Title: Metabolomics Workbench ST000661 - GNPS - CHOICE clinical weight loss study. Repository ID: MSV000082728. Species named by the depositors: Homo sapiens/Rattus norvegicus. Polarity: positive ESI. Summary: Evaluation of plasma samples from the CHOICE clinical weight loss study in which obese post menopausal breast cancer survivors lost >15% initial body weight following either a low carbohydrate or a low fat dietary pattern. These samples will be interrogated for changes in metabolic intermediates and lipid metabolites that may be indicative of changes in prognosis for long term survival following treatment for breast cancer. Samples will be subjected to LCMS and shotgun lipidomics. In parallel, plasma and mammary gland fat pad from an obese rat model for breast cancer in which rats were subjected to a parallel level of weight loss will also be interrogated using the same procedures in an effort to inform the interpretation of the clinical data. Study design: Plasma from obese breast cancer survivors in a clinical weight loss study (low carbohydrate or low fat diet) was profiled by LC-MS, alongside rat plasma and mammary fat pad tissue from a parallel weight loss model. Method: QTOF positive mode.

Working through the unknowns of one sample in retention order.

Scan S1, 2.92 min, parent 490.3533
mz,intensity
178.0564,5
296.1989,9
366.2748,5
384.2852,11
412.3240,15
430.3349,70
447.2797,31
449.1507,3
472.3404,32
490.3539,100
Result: Ion formula probably C29H48NO5+.

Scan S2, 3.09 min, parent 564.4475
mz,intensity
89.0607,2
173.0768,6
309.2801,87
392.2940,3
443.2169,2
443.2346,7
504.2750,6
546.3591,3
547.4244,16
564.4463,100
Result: Ranked ion formulas (unconfirmed): C30H62NO8+ (46% of fragment height). If right, neutral C30H58O8, [M+NH4]+. If C30H62NO8+: fragments: 547.4244 C30H59O8+, 309.2801 C20H37O2+. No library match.

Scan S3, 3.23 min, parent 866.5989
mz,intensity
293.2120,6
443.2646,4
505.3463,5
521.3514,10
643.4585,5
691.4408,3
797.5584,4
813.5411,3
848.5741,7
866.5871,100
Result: Formula: undetermined. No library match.

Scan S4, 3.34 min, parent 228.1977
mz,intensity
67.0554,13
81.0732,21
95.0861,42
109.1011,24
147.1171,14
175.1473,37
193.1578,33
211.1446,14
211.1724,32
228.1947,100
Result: Mass differences fit NH3 to 211.1724. By mass alone: 109.1011 C8H13+, 95.0861 C7H11+. Formula: undetermined. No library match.

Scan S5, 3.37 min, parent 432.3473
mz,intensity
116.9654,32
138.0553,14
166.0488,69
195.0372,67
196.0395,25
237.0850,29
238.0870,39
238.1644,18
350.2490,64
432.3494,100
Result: Ion formula probably C27H46NO3+. A better scan would help confirm this.

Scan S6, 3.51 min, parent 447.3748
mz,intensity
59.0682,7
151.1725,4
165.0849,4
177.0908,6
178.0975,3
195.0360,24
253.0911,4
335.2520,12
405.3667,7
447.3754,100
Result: Ion formula probably C29H49O3+. The selected precursor is its M+2 isotope peak.

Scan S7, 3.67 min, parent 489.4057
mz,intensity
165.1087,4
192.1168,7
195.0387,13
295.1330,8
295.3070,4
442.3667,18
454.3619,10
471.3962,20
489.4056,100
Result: Ion formula probably C30H53N2O3+.

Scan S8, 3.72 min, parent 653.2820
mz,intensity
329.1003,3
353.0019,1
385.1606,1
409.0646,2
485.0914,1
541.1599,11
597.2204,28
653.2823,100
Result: Mass differences fit C4H8 to 597.2204. Ranked ion formulas (unconfirmed): C33H49O9S2+ (90% of fragment height). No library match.

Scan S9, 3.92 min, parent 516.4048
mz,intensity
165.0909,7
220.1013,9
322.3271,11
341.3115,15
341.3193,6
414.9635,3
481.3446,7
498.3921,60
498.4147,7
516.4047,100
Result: Ranked ion formulas (unconfirmed): C32H54NO4+ (40% of fragment height). If right, neutral C32H53NO4, [M+H]+. If C32H54NO4+: fragments: 498.3921 C32H52NO3+, 341.3193 C25H41+, 165.0909 C10H13O2+. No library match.

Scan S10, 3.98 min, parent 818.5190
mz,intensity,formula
184.0708,2,
293.2115,7,C18H29O3+
633.5084,54,C39H69O6+
633.5532,3,
635.4630,2,
772.5063,2,
782.5107,2,
783.5379,5,
800.5602,11,
818.5309,100,
Result: Ion formula probably C42H77NO12P+. Class: Glycerophospholipids.

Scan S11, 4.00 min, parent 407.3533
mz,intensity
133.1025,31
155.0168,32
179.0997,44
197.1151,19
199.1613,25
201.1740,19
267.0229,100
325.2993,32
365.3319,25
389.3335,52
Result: Formula: undetermined. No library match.

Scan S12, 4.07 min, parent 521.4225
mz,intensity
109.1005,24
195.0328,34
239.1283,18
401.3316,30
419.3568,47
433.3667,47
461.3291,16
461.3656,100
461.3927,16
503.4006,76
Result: By mass alone: 109.1005 C8H13+. Formula: undetermined. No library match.

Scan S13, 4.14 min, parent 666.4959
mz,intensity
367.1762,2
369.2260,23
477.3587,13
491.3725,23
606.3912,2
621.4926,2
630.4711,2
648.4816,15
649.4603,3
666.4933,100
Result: Ranked ion formulas (unconfirmed): C38H68NO8+ (73% of fragment height). If right, neutral C38H67NO8, [M+H]+. If C38H68NO8+: assigned ions: 648.4816 C38H66NO7+, 630.4711 C38H64NO6+, 491.3725 C30H51O5+, 477.3587 C29H49O5+, 369.2260 C20H33O6+, 367.1762 C19H27O7+. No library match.

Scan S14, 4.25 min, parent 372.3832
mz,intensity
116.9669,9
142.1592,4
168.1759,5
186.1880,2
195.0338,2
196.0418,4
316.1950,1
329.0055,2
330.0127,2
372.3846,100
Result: By mass alone: 168.1759 C11H22N+, 142.1592 C9H20N+. Formula: undetermined. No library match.

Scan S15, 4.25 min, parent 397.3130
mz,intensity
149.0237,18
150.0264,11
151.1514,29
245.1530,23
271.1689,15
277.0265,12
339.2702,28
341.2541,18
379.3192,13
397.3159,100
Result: Formula: undetermined. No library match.
